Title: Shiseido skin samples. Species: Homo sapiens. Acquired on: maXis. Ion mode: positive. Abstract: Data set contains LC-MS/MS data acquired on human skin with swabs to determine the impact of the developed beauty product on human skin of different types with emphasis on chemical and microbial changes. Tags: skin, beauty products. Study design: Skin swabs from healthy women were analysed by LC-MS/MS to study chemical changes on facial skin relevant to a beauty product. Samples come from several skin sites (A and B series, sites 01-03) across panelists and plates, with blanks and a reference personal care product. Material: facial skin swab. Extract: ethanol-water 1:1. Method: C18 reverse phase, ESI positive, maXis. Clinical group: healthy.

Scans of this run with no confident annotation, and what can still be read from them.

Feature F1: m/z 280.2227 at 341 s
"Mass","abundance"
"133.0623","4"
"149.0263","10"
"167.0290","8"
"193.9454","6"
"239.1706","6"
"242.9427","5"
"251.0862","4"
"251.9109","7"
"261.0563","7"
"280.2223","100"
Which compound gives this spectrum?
Best ion formula, uncertain: C15H31NNaO2+. This ion alone may not settle the call.

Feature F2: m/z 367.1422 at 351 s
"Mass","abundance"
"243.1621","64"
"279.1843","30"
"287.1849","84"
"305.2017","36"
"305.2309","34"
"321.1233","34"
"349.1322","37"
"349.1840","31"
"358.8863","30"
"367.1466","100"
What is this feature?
Neutral losses: H2O to 349.1322, SO3 to 287.1849. No formula scored well. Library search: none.

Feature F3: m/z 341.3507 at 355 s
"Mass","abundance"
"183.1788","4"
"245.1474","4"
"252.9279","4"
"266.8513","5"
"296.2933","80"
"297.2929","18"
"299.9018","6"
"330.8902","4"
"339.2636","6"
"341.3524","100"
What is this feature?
Best ion formula, uncertain: C21H45N2O+. A better scan would help confirm this. Estimated probability 0.84.
Annotated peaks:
  296.2933 = C19H38NO+ (loss of C2H7N)
  297.2929 = C18H37N2O+ (loss of C3H8)
  341.3524 = C21H45N2O+ (precursor)
Candidates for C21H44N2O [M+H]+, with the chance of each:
  0.29 N-[3-(dimethylamino)propyl]hexadecanamide, CCCCCCCCCCCCCCCC(=O)NCCCN(C)C
  0.10 N-[2-(dimethylamino)ethyl]heptadecanamide, CCCCCCCCCCCCCCCCC(=O)NCCN(C)C
  0.04 N-[2-(dimethylamino)ethyl]-N-methylhexadecanamide, CCCCCCCCCCCCCCCC(=O)N(C)CCN(C)C
  0.57 other

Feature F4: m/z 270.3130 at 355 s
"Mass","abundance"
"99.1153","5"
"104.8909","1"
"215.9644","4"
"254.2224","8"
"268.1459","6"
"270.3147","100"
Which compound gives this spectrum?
Best ion formula, uncertain: C18H40N+. A better scan would help confirm this.

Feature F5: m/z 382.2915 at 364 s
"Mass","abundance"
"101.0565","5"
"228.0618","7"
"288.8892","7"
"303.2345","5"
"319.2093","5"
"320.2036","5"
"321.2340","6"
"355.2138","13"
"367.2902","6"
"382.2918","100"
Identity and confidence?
Composition C20H41NNaO4+; not identified further. This ion alone may not settle the call.

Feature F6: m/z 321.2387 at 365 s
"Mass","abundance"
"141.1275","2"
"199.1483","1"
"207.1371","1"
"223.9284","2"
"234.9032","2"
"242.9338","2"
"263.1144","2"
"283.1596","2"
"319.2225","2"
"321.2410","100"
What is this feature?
Composition C18H34NaO3+; not identified further. This ion alone may not settle the call.

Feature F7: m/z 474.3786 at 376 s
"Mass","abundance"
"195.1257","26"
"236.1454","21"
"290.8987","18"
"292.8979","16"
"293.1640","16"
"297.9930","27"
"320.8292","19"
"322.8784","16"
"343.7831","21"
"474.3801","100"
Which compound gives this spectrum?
No formula scored well. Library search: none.

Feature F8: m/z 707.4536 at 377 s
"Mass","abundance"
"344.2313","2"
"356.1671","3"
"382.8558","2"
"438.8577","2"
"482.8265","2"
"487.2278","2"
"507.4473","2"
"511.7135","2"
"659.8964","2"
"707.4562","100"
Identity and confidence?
Best ion formula, uncertain: C34H68NaO13+. This ion alone may not settle the call.

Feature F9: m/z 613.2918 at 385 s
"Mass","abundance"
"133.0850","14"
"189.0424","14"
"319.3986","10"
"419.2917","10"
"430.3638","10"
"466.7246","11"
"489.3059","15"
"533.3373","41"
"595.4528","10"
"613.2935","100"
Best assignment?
Neutral losses: SO3 to 533.3373. No formula scored well. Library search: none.

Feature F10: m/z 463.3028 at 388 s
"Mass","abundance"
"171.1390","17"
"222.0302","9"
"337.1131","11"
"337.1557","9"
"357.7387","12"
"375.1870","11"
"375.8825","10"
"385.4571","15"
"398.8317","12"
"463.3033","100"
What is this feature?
No formula scored well. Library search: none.

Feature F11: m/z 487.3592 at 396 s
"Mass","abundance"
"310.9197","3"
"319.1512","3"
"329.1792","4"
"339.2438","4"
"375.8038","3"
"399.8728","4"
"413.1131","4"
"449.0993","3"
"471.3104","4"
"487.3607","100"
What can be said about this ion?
Best ion formula, uncertain: C27H51O7+. Possibly formed in the source.

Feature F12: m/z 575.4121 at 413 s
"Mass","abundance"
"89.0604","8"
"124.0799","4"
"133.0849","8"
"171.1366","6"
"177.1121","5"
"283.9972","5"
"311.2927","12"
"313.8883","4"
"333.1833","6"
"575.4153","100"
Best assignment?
Composition C29H60NaO9+; not identified further. This ion alone may not settle the call.

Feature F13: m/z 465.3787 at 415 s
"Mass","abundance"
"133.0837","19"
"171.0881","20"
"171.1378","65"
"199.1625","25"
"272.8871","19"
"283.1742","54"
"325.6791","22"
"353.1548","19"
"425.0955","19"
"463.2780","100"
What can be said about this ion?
Composition C25H53O7+; not identified further. A better scan would help confirm this. Some main peaks are unassigned, so the spectrum may be mixed.

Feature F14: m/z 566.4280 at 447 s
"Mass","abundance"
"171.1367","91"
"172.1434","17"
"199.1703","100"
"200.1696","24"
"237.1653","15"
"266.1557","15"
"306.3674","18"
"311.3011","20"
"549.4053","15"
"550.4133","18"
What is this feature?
Neutral losses: NH3 to 549.4053. No formula scored well. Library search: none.

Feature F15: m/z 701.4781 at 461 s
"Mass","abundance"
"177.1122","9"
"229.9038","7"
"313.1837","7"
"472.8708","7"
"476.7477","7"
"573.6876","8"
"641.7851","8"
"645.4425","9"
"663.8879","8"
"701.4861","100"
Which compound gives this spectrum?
Best ion formula, uncertain: C36H70NaO11+. This ion alone may not settle the call.

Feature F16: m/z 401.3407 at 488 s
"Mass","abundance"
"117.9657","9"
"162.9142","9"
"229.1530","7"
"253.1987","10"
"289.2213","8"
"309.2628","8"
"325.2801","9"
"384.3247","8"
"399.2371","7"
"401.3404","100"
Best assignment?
Best ion formula, uncertain: C27H45O2+. A better scan would help confirm this.

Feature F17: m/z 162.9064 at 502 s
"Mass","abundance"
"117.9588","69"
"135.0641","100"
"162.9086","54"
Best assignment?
Likely inorganic or metal-containing ion. A better scan would help confirm this. Estimated probability 0.73.

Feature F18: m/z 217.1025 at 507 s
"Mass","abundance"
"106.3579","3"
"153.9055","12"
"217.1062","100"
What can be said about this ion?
Likely inorganic or metal-containing ion. A better scan would help confirm this. Estimated probability 0.66.

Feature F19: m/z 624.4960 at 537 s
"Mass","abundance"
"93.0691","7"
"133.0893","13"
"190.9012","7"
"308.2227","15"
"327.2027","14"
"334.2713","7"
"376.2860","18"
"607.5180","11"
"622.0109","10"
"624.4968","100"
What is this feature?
No formula scored well. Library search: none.
